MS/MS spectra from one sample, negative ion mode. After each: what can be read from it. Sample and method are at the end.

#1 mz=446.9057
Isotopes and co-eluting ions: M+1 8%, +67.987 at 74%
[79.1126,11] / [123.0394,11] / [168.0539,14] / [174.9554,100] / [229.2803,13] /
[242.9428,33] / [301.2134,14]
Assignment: Reads as inorganic or metal-containing ion. Confidence 0.80. It comes off at 23.2 min. Energy setting: 25.

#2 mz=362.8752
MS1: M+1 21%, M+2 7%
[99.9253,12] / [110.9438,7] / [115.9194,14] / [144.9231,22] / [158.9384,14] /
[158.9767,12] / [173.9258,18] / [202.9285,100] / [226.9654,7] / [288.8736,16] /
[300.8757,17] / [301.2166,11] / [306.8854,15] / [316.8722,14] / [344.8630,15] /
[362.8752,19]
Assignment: Reads as inorganic or metal-containing ion. Confidence 0.80. It comes off at 23.2 min. Energy setting: 25.

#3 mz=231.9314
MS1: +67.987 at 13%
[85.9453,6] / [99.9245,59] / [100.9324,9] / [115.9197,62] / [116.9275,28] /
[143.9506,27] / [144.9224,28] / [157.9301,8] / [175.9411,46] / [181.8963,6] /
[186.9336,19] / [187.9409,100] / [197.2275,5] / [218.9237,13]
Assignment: Reads as inorganic or metal-containing ion. Confidence 0.80. It comes off at 23.2 min. Energy setting: 25.

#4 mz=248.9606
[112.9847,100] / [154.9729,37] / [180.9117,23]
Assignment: Reads as inorganic or metal-containing ion. Confidence 0.80. The spectrum may be mixed. It comes off at 23.1 min. Energy setting: 25.

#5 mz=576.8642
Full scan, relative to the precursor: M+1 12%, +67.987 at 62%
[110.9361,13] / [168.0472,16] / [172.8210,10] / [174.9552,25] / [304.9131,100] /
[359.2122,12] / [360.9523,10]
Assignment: Reads as inorganic or metal-containing ion. A better scan would help confirm this. Confidence 0.78. It comes off at 23.2 min. Energy setting: 25.

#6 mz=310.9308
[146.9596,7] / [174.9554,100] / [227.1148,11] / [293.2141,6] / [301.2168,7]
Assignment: Reads as inorganic or metal-containing ion. Confidence 0.80. The spectrum may be mixed. It comes off at 23.2 min. Energy setting: 25.

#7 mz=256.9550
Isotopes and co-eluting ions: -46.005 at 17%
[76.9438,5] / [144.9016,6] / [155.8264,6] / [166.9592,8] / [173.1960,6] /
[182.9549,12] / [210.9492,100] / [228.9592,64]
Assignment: Reads as inorganic or metal-containing ion. Confidence 0.80. It comes off at 23.2 min. Energy setting: 25.

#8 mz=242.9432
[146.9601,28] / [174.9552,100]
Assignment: Reads as inorganic or metal-containing ion. A better scan would help confirm this. Confidence 0.78. The spectrum may be mixed. It comes off at 23.2 min. Energy setting: 25.

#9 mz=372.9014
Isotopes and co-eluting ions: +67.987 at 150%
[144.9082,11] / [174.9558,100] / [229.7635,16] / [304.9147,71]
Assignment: Reads as inorganic or metal-containing ion. A better scan would help confirm this. Confidence 0.78. It comes off at 23.2 min. Energy setting: 25.

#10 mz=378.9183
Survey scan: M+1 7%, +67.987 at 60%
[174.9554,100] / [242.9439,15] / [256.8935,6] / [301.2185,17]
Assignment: Reads as inorganic or metal-containing ion. Confidence 0.65. It comes off at 23.2 min. Energy setting: 25.

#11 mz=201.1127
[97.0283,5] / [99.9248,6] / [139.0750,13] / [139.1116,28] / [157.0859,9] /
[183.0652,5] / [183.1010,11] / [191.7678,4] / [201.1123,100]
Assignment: Ion formula probably C10H17O4-. A better scan would help confirm this. The spectrum may be mixed. It comes off at 23.2 min. Energy setting: 25.

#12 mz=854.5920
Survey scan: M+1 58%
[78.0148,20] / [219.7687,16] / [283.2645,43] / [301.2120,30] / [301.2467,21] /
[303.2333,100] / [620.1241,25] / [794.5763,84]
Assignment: Likely formula C46H84NO8P ([M+HCOO]-, ion C47H85NO10P-). It comes off at 23.2 min. Energy setting: 25.

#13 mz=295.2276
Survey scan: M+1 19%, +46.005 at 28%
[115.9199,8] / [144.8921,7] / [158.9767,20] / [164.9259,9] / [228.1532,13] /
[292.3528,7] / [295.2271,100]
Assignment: Reads as inorganic or metal-containing ion. A better scan would help confirm this. Confidence 0.78. It comes off at 23.2 min. Energy setting: 25.

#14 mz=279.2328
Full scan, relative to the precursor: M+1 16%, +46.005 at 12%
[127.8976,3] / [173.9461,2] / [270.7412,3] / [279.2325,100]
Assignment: Ion formula probably C18H31O2-. May be an in-source fragment. It comes off at 23.2 min. Energy setting: 25.

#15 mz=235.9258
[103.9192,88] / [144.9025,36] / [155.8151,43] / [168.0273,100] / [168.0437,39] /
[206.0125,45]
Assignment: Reads as inorganic or metal-containing ion. A better scan would help confirm this. Confidence 0.78. It comes off at 23.2 min. Energy setting: 25.

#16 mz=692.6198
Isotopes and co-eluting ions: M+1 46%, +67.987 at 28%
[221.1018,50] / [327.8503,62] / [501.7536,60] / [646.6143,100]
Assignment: The ion is C43H82NO5-. Much of the strong signal is not assigned to this ion. It comes off at 23.3 min. Energy setting: 25.

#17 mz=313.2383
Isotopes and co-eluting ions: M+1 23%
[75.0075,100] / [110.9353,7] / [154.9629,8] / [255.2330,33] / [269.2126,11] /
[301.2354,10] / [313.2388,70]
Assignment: Likely formula C18H34O4 ([M-H]-, ion C18H33O4-). It comes off at 23.2 min. Energy setting: 25.

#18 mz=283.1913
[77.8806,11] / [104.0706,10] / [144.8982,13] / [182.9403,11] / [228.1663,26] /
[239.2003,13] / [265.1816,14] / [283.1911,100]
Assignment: Ion formula probably C16H27O4-. The spectrum may be mixed. It comes off at 23.1 min. Energy setting: 25.

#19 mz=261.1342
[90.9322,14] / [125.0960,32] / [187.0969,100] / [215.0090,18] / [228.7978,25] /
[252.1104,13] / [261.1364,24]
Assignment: Ion formula probably C12H21O6-. The spectrum may be mixed. It comes off at 23.2 min. Energy setting: 25.

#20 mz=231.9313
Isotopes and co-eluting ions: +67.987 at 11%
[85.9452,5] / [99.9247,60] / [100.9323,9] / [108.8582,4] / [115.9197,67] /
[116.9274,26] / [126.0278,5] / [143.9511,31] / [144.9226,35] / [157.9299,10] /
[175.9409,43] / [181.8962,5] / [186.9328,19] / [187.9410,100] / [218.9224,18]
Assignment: Reads as inorganic or metal-containing ion. Confidence 0.80. It comes off at 23.3 min. Energy setting: 25.

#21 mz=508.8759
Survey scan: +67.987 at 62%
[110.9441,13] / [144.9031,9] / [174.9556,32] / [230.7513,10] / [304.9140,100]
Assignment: Reads as inorganic or metal-containing ion. Confidence 0.65. It comes off at 23.2 min. Energy setting: 25.

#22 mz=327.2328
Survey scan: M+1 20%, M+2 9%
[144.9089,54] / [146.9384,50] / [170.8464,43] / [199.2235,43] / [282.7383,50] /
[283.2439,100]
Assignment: Likely formula C22H32O2 ([M-H]-, ion C22H31O2-). Much of the strong signal is not assigned to this ion. It comes off at 23.2 min. Energy setting: 25.

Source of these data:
Mass spectrometer: Thermo Q Exactive Plus Orbitrap
Study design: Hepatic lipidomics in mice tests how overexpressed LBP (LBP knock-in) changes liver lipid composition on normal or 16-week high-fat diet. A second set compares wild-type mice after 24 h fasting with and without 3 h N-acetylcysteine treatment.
Run type: pooled QC
Method: negative mode, reversed phase C18
Run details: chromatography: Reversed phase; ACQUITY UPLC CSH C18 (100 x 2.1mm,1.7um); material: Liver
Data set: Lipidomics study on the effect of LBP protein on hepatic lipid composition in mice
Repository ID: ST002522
